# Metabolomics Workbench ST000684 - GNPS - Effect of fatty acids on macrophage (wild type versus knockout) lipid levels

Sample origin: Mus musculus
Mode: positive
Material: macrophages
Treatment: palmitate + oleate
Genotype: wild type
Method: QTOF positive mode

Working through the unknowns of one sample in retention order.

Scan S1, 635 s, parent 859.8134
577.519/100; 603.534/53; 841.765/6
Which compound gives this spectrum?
No formula scored well. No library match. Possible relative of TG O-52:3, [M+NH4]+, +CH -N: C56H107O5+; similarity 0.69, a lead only.

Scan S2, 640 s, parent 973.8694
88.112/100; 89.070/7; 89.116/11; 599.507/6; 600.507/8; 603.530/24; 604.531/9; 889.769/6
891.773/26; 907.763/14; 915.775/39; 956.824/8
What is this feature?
Fragments with one fitting formula: 89.070 C3H9N2O+, 88.112 C5H14N+. No formula scored well. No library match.

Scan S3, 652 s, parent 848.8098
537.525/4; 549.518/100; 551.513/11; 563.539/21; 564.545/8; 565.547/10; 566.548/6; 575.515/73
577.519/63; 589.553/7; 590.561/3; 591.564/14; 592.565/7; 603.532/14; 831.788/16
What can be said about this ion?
Ion formula probably C54H106NO5+. A better scan would help confirm this.

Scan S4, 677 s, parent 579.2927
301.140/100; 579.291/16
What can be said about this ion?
Likely Dibutyl phthalate, CCCCOC(=O)c1ccccc1C(=O)OCCCC or a close isomer (C16H22O4, [2M+Na]+). Class: Benzene and substituted derivatives. Another ion of the same compound would help confirm this. Estimated probability 0.83.
Peak assignments: m/z 579.291 C32H44NaO8+ (precursor) | m/z 301.140 C16H22NaO4+

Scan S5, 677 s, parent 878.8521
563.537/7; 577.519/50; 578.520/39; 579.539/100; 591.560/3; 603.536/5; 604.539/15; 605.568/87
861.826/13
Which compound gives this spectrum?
Ion formula probably C56H112NO5+. A better scan would help confirm this.

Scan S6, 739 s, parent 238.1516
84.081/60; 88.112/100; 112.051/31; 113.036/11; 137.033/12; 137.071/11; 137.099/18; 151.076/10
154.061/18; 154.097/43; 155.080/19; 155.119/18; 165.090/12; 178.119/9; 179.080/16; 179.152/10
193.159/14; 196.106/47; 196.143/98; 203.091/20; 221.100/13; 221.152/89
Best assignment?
Fragments with one fitting formula: 88.112 C5H14N+, 84.081 C5H10N+. Commonly read as 84.081 (lysine or pipecolate immonium), though other structures fit. No formula scored well. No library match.

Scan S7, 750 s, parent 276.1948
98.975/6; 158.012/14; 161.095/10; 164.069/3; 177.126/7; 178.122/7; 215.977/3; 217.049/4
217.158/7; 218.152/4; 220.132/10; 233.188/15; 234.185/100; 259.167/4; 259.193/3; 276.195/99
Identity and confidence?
Likely formula C17H25NO2 ([M+H]+, ion C17H26NO2+). Estimated probability 0.75.
Peak assignments: m/z 276.195 C17H26NO2+ (precursor) | m/z 234.185 C15H24NO+ loss of C2H2O | m/z 233.188 C16H25O+ loss of HNCO | m/z 220.132 C13H18NO2+ loss of C4H8 | m/z 217.158 C15H21O+ loss of C2H5NO | m/z 178.122 C11H16NO+ loss of C6H10O | m/z 177.126 C12H17O+ loss of C5H9NO | m/z 161.095 C11H13O+ loss of C6H13NO
